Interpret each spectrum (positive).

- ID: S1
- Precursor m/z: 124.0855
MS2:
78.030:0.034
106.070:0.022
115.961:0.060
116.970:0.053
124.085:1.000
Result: Best ion formula, uncertain: C6H10N3+. A better scan would help confirm this. RT 674 s.

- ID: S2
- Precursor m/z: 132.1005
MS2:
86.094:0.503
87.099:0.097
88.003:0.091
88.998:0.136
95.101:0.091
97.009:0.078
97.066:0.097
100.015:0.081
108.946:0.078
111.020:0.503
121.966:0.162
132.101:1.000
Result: The ion is C6H14NO2+. A better scan would help confirm this. RT 675 s.

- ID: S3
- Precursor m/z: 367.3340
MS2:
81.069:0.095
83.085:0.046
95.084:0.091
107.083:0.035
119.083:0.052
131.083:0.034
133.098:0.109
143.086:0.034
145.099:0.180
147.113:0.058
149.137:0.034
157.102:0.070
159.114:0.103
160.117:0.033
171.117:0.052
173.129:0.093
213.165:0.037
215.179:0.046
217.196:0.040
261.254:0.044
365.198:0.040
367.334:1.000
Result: The ion is C27H43+. RT 676 s.

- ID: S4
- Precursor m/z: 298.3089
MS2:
83.086:0.022
84.082:0.053
95.088:0.043
151.141:0.031
199.117:0.023
200.192:0.022
210.845:0.022
212.797:0.029
215.884:0.021
221.986:0.024
223.081:0.032
237.073:0.024
238.104:0.026
242.248:0.026
254.277:0.023
256.226:0.049
256.261:1.000 [C16H34NO+ (loss of C3H6)]
256.752:0.041
257.265:0.255
275.905:0.031
298.310:0.393 [C19H40NO+ precursor]
Result: Best ion formula, uncertain: C19H40NO+. A better scan would help confirm this. (p = 0.85). RT 679 s.
Chance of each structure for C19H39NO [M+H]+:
Tridemorph, CCCCCCCCCCCCCN1CC(C)OC(C)C1, p=0.37
something else, p=0.63

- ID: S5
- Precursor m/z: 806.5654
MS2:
86.094:0.043
146.980:0.208
184.072:1.000 [C5H15NO4P+]
185.075:0.069
264.266:0.062 [C18H34N+]
339.282:0.024
444.234:0.022
549.482:0.076 [C35H65O4+]
550.484:0.021
605.545:0.115 [C39H73O4+]
624.495:0.030
627.530:0.120 [C41H71O4+ (loss of C5H10NO4P)]
628.533:0.046
751.526:0.119 [C43H76O8P+ (loss of C3H5N)]
752.530:0.095 [C46H75NO5P+ (loss of 3 H2O)]
802.600:0.023
804.575:0.040
806.569:0.169 [C46H81NO8P+ precursor]
Result: C46H81NO8P+; most likely C46H80NO8P as [M+H]+. No structure assigned. Likely class: Glycerophospholipids. (p = 0.83). RT 684 s.

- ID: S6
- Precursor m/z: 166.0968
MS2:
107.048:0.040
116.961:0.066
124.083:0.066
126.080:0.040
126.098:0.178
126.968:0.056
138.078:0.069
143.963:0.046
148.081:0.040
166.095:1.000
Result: Best ion formula, uncertain: C8H12N3O+. A better scan would help confirm this. RT 689 s.

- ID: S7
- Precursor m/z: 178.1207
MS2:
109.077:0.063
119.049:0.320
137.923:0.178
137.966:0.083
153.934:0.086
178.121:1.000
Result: Best ion formula, uncertain: C11H16NO+. A better scan would help confirm this. RT 691 s.

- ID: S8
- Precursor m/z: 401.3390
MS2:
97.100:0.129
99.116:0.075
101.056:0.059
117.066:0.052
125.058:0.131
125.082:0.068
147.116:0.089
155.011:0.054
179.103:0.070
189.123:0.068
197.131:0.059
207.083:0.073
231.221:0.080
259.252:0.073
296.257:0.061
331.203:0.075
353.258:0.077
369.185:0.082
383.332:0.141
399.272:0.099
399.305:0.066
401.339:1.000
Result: Best ion formula, uncertain: C27H45O2+. RT 692 s.

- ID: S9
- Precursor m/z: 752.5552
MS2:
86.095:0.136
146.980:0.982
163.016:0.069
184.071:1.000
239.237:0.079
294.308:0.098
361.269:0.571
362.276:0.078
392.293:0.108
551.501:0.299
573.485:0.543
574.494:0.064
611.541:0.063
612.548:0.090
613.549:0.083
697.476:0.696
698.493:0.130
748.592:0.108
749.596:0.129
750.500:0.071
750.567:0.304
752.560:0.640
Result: Fragments with one fitting formula: 86.095 C5H12N+. RT 696 s.

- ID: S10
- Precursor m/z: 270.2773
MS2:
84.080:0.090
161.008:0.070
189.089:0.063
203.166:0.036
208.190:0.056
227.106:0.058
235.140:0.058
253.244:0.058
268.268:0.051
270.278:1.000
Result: Best ion formula, uncertain: C17H36NO+. A better scan would help confirm this. RT 696 s.

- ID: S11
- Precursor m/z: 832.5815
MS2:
86.096:0.064 [C5H12N+]
87.043:0.040 [C4H7O2+]
93.072:0.022
125.000:0.031
146.980:0.164 [C2H5NaO4P+]
184.038:0.023
184.072:1.000
185.079:0.092 [C9H13O4+]
208.006:0.029
479.332:0.027
543.914:0.024
627.537:0.025
628.525:0.027
649.510:0.181
650.520:0.070
651.530:0.067
652.532:0.063 [C37H76NNaO4P+ (loss of C9H8O4)]
654.576:0.035
773.502:0.127 [C43H75NaO8P+ (loss of C3H9N)]
774.514:0.094
775.516:0.025
832.585:0.487 [C46H84NNaO8P+ precursor]
Result: Best ion formula, uncertain: C46H84NNaO8P+. (p = 0.61). RT 697 s.

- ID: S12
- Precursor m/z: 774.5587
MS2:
124.998:0.028
184.071:1.000 [C5H15NO4P+]
185.076:0.030
731.495:0.032
756.552:0.174 [C42H79NO8P+ (loss of H2O)]
757.560:0.098
758.569:0.021
770.592:0.023
771.551:0.026
771.601:0.038
772.544:0.088
774.558:0.179 [C42H81NO9P+ precursor]
Result: C42H81NO9P+; most likely C42H80NO9P as [M+H]+. No structure assigned. (p = 0.96). RT 700 s.

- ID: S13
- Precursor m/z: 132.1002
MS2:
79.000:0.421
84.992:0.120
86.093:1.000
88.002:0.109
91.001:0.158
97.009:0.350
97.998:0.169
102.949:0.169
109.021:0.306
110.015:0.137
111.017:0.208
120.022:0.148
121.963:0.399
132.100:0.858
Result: Neutral losses: CH2O2 to 86.093. RT 711 s.

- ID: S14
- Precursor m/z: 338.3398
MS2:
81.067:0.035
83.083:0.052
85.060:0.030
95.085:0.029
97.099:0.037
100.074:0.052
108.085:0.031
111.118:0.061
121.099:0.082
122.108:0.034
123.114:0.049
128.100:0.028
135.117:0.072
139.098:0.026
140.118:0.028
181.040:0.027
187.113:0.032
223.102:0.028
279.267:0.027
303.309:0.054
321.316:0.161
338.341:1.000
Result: The ion is C22H44NO+. RT 713 s.

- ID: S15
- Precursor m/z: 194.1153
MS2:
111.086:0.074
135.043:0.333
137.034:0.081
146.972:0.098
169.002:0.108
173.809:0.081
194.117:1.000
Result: Best ion formula, uncertain: C11H16NO2+. A better scan would help confirm this. RT 714 s.

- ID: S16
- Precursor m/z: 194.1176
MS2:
120.058:0.091
135.042:0.229 [C8H7O2+ (loss of C3H9N)]
136.044:0.050
194.114:1.000 [C11H16NO2+ precursor]
Result: Best ion formula, uncertain: C11H16NO2+. A better scan would help confirm this. (p = 0.75). RT 715 s.

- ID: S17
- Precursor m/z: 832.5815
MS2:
86.094:0.059
146.981:0.313
166.065:0.037
184.072:1.000 [C5H15NO4P+]
249.259:0.039
341.298:0.046
341.325:0.040
504.350:0.042
575.491:0.040
627.542:0.059
629.547:0.046 [C41H73O4+]
649.514:0.230
650.522:0.089
651.371:0.041
651.532:0.529
652.535:0.175
653.548:0.074
771.489:0.038
773.506:0.252 [C45H74O8P+ (loss of C3H9N)]
774.513:0.089
775.507:0.038
832.584:0.810
Result: Tentatively the lipid PC 40:7 (C48H82NO8P, [M+H]+). (p = 0.56). RT 720 s.

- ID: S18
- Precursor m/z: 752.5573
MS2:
86.097:0.092 [C5H12N+]
146.980:0.609
184.072:1.000 [C5H15NO4P+]
203.179:0.049 [C15H23+]
361.269:0.232 [C23H37O3+]
362.276:0.066
390.271:0.063 [C20H41NO4P+]
392.296:0.120
484.278:0.061 [C25H43NO6P+]
549.490:0.125
551.509:0.082
571.468:0.140 [C37H63O4+ (loss of C6H16NO3P)]
572.481:0.067
573.495:0.098
608.548:0.051
611.532:0.063 [C41H71O3+ (loss of C2H8NO4P)]
695.473:0.060
697.467:0.075
748.593:0.053
749.633:0.066
750.555:0.208
752.565:0.249
Result: Best ion formula, uncertain: C43H79NO7P+. (p = 0.80). RT 720 s.

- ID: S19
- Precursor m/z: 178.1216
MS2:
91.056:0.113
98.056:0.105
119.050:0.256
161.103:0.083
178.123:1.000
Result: The ion is C11H16NO+. RT 724 s.

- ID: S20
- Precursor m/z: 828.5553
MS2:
146.980:0.043
151.151:0.033
162.963:0.026
184.072:1.000 [C5H15NO4P+]
185.077:0.039
504.347:0.029
627.538:0.029
642.506:0.025
649.510:0.021
808.672:0.029
824.564:0.025
825.565:0.043
826.591:0.040
828.554:0.177 [C48H79NO8P+ precursor]
Result: C48H79NO8P+; most likely C48H78NO8P as [M+H]+. No structure assigned. Likely class: Glycerophospholipids. (p = 0.86). RT 735 s.

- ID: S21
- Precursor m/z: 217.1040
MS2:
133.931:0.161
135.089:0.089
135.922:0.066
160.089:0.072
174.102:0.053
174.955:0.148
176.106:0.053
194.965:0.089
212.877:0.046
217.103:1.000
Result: Likely inorganic or metal-containing ion. A better scan would help confirm this. (p = 0.78). RT 739 s.

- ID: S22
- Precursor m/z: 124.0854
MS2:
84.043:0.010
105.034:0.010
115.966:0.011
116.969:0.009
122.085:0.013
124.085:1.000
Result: Best ion formula, uncertain: C6H10N3+. A better scan would help confirm this. RT 739 s.

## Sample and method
Sample origin: Mus musculus
Acquired on: Bruker impact HD (Q-TOF)
Preparation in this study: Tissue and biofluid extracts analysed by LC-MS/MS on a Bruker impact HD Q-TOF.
Time: embryonic day 17.5
Study: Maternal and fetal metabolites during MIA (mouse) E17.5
